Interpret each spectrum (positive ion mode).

dict(id=1, ce=45, precursorMz=852.6824, msms={60.0817: (11, "C3H10N+"), 67.0551: (15, "C5H7+"), 69.0707: (13, "C5H9+"), 71.0864: (10, "C5H11+"), 81.0706: (24, "C6H9+"), 83.0862: (8, "C6H11+"), 86.0971: (57, "C5H12N+"), 93.0705: (11, "C7H9+"), 95.0861: (21, "C7H11+"), 107.0860: (11, "C8H11+"), 109.1016: (11, "C8H13+"), 121.1014: (8, "C9H13+"), 125.0000: (27, "C2H6O4P+"), 184.0734: (100, "C5H15NO4P+")})
ID: Lipid PC O-42:4 (C50H94NO7P, [M+H]+); chains and positions are not fixed. A better scan would help confirm this. Eluted at 14.7 min.

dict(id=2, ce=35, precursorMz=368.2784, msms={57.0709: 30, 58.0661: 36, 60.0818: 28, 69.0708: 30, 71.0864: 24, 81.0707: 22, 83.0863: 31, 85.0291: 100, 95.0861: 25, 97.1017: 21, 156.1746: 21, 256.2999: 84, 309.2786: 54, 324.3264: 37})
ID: By mass alone: 156.1746 C10H22N+, 97.1017 C7H13+, 95.0861 C7H11+. Eluted at 1.4 min.

dict(id=3, ce=35, precursorMz=368.2784, msms={57.0709: 11, 60.0817: (15, "C3H10N+"), 67.0552: 8, 71.0864: (12, "C5H11+"), 81.0706: (11, "C6H9+"), 85.0291: (100, "C4H5O2+"), 89.0605: 13, 95.0859: (11, "C7H11+"), 100.0763: (13, "C5H10NO+"), 105.0706: (9, "C8H9+"), 112.0872: 10, 156.1748: (17, "C10H22N+"), 254.2840: (9, "C17H36N+"), 256.2997: 65})
ID: Composition C21H38NO4+; not identified further. Class: Fatty Acyls. A better scan would help confirm this. The spectrum may be mixed. Eluted at 0.8 min.

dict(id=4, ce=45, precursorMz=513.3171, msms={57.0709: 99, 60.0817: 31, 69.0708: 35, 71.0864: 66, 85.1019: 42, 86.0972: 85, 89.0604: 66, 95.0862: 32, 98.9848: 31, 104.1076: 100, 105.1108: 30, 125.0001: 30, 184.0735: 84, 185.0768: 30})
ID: By mass alone: 104.1076 C5H14NO+. Commonly read as 104.1076 (choline), though other structures fit. Eluted at 1.2 min.

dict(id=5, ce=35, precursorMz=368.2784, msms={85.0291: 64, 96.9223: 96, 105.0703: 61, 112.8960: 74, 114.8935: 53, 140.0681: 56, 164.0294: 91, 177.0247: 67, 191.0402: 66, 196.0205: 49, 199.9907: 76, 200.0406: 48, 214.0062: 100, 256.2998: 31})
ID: By mass alone: 105.0703 C8H9+. Eluted at 0.5 min.

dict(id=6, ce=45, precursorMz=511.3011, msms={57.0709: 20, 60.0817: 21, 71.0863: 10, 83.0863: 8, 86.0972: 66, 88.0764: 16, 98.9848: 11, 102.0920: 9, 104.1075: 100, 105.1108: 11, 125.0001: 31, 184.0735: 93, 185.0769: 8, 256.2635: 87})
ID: By mass alone: 104.1075 C5H14NO+, 102.0920 C5H12NO+. Commonly read as 104.1075 (choline), though other structures fit. Formula candidates: C26H43N2O8+ (45% of fragment height). The spectrum may be mixed. Eluted at 1.5 min.

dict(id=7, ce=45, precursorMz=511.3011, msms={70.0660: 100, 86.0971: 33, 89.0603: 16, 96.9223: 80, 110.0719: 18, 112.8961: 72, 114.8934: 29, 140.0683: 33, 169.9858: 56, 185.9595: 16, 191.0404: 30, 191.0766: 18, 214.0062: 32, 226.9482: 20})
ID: By mass alone: 89.0603 C4H9O2+, 86.0971 C5H12N+. Commonly read as 89.0603 (polyethylene glycol unit), though other structures fit. Eluted at 0.6 min.

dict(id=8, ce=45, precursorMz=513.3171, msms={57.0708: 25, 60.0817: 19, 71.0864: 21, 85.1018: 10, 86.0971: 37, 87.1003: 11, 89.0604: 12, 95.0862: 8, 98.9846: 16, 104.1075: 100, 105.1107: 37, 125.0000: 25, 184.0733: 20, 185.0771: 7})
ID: By mass alone: 104.1075 C5H14NO+, 85.1018 C6H13+. Commonly read as 104.1075 (choline), though other structures fit. Eluted at 1.8 min.

dict(id=9, ce=45, precursorMz=792.5860, msms={55.0552: 6, 60.0817: (13, "C3H10N+"), 67.0551: (10, "C5H7+"), 69.0707: (9, "C5H9+"), 81.0706: (11, "C6H9+"), 83.0862: (6, "C6H11+"), 86.0971: (60, "C5H12N+"), 87.1004: 5, 93.0704: (5, "C7H9+"), 95.0861: (10, "C7H11+"), 104.1074: (6, "C5H14NO+"), 125.0000: (34, "C2H6O4P+"), 184.0734: (100, "C5H15NO4P+"), 185.0768: 9})
ID: Likely the lipid PC O-38:6 (C46H82NO7P, [M+H]+). The spectrum may be mixed. Eluted at 5.3 min.

dict(id=10, ce=45, precursorMz=852.6824, msms={60.0817: 10, 67.0551: (14, "C5H7+"), 69.0707: (15, "C5H9+"), 71.0863: (11, "C5H11+"), 81.0706: (24, "C6H9+"), 86.0971: (61, "C5H12N+"), 93.0705: (13, "C7H9+"), 95.0862: (19, "C7H11+"), 105.0704: (8, "C8H9+"), 107.0860: (11, "C8H11+"), 109.1015: (10, "C8H13+"), 120.9664: 16, 125.0001: (26, "C2H6O4P+"), 184.0734: (100, "C5H15NO4P+")})
ID: Likely formula C50H94NO7P ([M+H]+, ion C50H95NO7P+). This spectrum alone may not be enough to confirm it. The spectrum may be mixed. Eluted at 14.5 min.

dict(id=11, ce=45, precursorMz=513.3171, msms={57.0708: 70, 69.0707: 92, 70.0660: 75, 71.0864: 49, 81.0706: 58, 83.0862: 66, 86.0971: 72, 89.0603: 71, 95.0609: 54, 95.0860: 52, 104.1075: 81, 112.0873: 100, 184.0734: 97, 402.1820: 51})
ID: By mass alone: 104.1075 C5H14NO+, 95.0860 C7H11+, 95.0609 C5H7N2+, 89.0603 C4H9O2+, 86.0971 C5H12N+. Commonly read as 104.1075 (choline), 89.0603 (polyethylene glycol unit), though other structures fit. Eluted at 0.9 min.

dict(id=12, ce=45, precursorMz=852.6824, msms={60.0817: (9, "C3H10N+"), 67.0551: (9, "C5H7+"), 69.0708: 7, 71.0739: 6, 71.0863: (8, "C5H11+"), 79.0549: (6, "C6H7+"), 81.0706: (12, "C6H9+"), 86.0971: (65, "C5H12N+"), 91.0546: (7, "C7H7+"), 93.0705: (7, "C7H9+"), 95.0861: (11, "C7H11+"), 125.0000: (27, "C2H6O4P+"), 146.9817: 6, 184.0734: (100, "C5H15NO4P+")})
ID: Tentatively the lipid PC O-42:4 (C50H94NO7P, [M+H]+). Eluted at 14.3 min.

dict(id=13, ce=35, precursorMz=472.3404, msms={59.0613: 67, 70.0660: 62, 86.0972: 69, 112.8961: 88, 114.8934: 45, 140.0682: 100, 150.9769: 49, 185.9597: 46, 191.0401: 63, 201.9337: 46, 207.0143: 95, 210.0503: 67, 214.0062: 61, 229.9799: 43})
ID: Not annotated. Eluted at 0.6 min.

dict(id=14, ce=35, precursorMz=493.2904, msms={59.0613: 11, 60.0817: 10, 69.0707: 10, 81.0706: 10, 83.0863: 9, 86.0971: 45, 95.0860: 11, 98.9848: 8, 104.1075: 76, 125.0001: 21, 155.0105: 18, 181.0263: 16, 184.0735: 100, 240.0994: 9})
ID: By mass alone: 104.1075 C5H14NO+, 95.0860 C7H11+. Commonly read as 104.1075 (choline), though other structures fit. Eluted at 1.4 min.

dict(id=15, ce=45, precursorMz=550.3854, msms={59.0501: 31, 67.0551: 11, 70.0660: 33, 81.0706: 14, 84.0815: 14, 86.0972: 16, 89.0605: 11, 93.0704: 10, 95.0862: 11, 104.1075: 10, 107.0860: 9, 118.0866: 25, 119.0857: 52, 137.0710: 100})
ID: By mass alone: 137.0710 C7H9N2O+, 119.0857 C9H11+, 118.0866 C5H12NO2+, 107.0860 C8H11+, 104.1075 C5H14NO+, 93.0704 C7H9+. Eluted at 0.8 min.

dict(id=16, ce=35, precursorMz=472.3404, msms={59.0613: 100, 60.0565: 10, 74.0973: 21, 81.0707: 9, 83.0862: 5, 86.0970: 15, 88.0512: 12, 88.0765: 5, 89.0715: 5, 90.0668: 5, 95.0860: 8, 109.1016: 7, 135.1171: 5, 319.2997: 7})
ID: By mass alone: 135.1171 C10H15+, 109.1016 C8H13+, 95.0860 C7H11+, 89.0715 C3H9N2O+, 86.0970 C5H12N+, 83.0862 C6H11+. Commonly read as 86.0970 (leucine or isoleucine immonium), though other structures fit. Eluted at 0.3 min.

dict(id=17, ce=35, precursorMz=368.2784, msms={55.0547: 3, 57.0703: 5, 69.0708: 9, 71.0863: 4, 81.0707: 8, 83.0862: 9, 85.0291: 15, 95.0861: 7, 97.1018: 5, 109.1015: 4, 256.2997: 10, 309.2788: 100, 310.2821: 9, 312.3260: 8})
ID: By mass alone: 97.1018 C7H13+, 95.0861 C7H11+. Formula candidates: C21H38NO4+ (56% of fragment height). Eluted at 1.1 min.

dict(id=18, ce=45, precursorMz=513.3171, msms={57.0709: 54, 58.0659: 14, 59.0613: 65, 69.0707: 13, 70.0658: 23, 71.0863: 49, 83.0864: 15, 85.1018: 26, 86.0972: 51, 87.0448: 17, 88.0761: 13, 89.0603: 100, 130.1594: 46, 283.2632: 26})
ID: By mass alone: 130.1594 C8H20N+, 89.0603 C4H9O2+, 88.0761 C4H10NO+, 85.1018 C6H13+. Commonly read as 89.0603 (polyethylene glycol unit), though other structures fit. Eluted at 0.4 min.

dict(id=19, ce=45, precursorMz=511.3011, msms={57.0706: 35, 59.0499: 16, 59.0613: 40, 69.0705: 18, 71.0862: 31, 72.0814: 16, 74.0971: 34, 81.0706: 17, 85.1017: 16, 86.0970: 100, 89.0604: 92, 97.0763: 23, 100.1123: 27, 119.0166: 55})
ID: By mass alone: 100.1123 C6H14N+, 97.0763 C5H9N2+, 86.0970 C5H12N+, 85.1017 C6H13+, 74.0971 C4H12N+, 72.0814 C4H10N+, 69.0705 C5H9+. Commonly read as 86.0970 (leucine or isoleucine immonium), though other structures fit. Eluted at 0.3 min.

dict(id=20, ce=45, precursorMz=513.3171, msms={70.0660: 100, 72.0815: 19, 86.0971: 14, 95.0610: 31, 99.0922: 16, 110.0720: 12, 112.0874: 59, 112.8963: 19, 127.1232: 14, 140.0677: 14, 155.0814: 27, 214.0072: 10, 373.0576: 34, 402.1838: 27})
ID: By mass alone: 155.0814 C7H11N2O2+, 127.1232 C7H15N2+, 99.0922 C5H11N2+, 95.0610 C5H7N2+, 86.0971 C5H12N+. Eluted at 0.6 min.

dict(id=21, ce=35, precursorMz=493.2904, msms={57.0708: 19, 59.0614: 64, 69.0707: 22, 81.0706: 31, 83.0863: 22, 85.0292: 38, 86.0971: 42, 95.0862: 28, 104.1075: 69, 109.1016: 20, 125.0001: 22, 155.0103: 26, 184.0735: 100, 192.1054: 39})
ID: By mass alone: 109.1016 C8H13+, 104.1075 C5H14NO+. Commonly read as 104.1075 (choline), though other structures fit. Eluted at 1.7 min.

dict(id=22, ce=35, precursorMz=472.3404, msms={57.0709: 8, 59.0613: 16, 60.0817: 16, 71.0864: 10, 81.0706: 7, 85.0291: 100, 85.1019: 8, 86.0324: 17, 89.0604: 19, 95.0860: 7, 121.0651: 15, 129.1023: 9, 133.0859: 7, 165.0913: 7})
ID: By mass alone: 165.0913 C10H13O2+, 133.0859 C6H13O3+, 129.1023 C6H13N2O+, 121.0651 C8H9O+, 95.0860 C7H11+, 89.0604 C4H9O2+. Commonly read as 89.0604 (polyethylene glycol unit), though other structures fit. Eluted at 1.2 min.

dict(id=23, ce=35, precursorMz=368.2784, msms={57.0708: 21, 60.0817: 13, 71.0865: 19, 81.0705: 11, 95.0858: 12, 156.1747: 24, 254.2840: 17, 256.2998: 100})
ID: Composition C21H38NO4+; not identified further. Eluted at 0.2 min.

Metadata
Sample origin: Homo sapiens
Mass spectrometer: Thermo LTQ XL
Study design: Lipidomic profiling of lung tissue from non-small cell lung cancer patients (adenocarcinoma and squamous cell carcinoma) to find discriminant lipids. Tumor tissue was compared with paired adjacent and distant normal tissue, with discovery and validation sets.
Sample: material: lung tissue; chromatography: Reversed phase; ACQUITY UPLC BEH C18 (50 x 2.1mm,1.7um)
Project: Tissue Lipidomic Profiling for Detection of Non-Small Cell Lung Cancer
